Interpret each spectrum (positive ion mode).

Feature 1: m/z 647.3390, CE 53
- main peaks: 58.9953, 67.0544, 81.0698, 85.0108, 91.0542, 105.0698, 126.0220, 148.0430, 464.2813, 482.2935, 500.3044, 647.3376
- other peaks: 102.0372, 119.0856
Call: Low-mass fragments fit 119.0856 C9H11+, 105.0698 C8H9+, 91.0542 C7H7+, 81.0698 C6H9+, 67.0544 C5H7+. Possible markers: 91.0542 (benzyl or tropylium). Observed at 243 s.

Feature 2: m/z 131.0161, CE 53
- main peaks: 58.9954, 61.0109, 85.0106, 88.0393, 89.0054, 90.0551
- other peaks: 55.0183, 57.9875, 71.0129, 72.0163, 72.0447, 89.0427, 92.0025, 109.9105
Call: Tentative composition C5H7O2S+. (p = 0.53). Observed at 294 s.
Peak formulas, by exact mass: 89.0054 C3H5OS+ loss of C2H2O; 85.0106 C4H5S+ loss of CH2O2; 71.0129 C3H3O2+ loss of C2H4S; 61.0109 C2H5S+ loss of C3H2O2; 58.9954 C2H3S+ loss of C3H4O2; 55.0183 C3H3O+ loss of C2H4OS

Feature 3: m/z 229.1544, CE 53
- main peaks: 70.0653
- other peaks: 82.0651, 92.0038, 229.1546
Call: Tentative composition C11H21N2O3+. (p = 0.84). Observed at 285 s.
Peak formulas, by exact mass: 229.1546 C11H21N2O3+ (precursor); 82.0651 C5H8N+; 70.0653 C4H8N+

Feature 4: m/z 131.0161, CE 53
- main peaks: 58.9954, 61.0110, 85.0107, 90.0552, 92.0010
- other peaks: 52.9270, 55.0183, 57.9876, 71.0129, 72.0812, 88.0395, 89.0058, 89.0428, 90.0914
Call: Tentative composition C5H7O2S+. (p = 0.53). Observed at 220 s.
Peak formulas, by exact mass: 89.0058 C3H5OS+ loss of C2H2O; 85.0107 C4H5S+ loss of CH2O2; 71.0129 C3H3O2+ loss of C2H4S; 61.0110 C2H5S+ loss of C3H2O2; 58.9954 C2H3S+ loss of C3H4O2; 55.0183 C3H3O+ loss of C2H4OS

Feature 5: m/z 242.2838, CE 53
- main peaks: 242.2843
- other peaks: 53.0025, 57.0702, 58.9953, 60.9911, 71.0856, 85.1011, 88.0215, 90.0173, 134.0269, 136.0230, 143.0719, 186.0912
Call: Ion formula C16H36N+; adduct and structure open. Observed at 210 s.

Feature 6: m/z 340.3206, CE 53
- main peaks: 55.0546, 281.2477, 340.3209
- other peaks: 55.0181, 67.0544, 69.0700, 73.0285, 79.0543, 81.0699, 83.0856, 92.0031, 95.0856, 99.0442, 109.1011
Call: Probably FA 16:1 ester of choline, C21H42NO2, as [M]+. (p = 0.75). Observed at 217 s.
Peak formulas, by exact mass: 340.3209 C21H42NO2+ (precursor); 281.2477 C18H33O2+ loss of C3H9N; 109.1011 C8H13+; 99.0442 C5H7O2+; 95.0856 C7H11+; 83.0856 C6H11+; 81.0699 C6H9+; 79.0543 C6H7+; 73.0285 C3H5O2+; 69.0700 C5H9+; 67.0544 C5H7+; 55.0546 C4H7+; 55.0181 C3H3O+

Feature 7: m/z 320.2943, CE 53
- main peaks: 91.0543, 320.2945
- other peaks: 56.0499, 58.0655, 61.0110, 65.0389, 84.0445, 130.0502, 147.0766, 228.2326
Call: C21H38NO+; most likely C21H38NO as [M]+. No structure assigned. (p = 0.94). Observed at 217 s.
Possible structures for C21H38NO [M]+ (probability): 0.30 benzyl-(2-hydroxydodecyl)-dimethylazanium, CCCCCCCCCCC(O)C[N+](C)(C)Cc1ccccc1; 0.11 benzyl-(11-hydroxydodecyl)-dimethylazanium, CC(O)CCCCCCCCCC[N+](C)(C)Cc1ccccc1; 0.04 benzyl-(12-hydroxydodecyl)-dimethylazanium, C[N+](C)(CCCCCCCCCCCCO)Cc1ccccc1; 0.04 benzyl-(7-hydroxydodecyl)-dimethylazanium, CCCCCC(O)CCCCCC[N+](C)(C)Cc1ccccc1; 0.51 something else
Peak formulas, by exact mass: 320.2945 C21H38NO+ (precursor); 228.2326 C14H30NO+ loss of C7H8; 91.0543 C7H7+; 84.0445 C4H6NO+; 65.0389 C5H5+; 58.0655 C3H8N+

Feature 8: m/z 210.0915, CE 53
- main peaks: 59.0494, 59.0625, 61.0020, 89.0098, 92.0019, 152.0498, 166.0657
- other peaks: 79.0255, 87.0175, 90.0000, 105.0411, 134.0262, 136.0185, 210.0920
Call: Low-mass fragments fit 166.0657 C12H8N+, 152.0498 C11H6N+, 59.0494 C3H7O+. Observed at 298 s.

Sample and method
Organism: Mus musculus
MS platform: Thermo Q Exactive Orbitrap
This injection: material: duodenum intestinal content; time: 4 h after injection; treatment: vehicle (saline); treatment group: Vehicle; sample source: Intestinal content; chromatography: HILIC; Merck SeQuant ZIC-HILIC (150 x 2.1 mm, 5 µm)
Project: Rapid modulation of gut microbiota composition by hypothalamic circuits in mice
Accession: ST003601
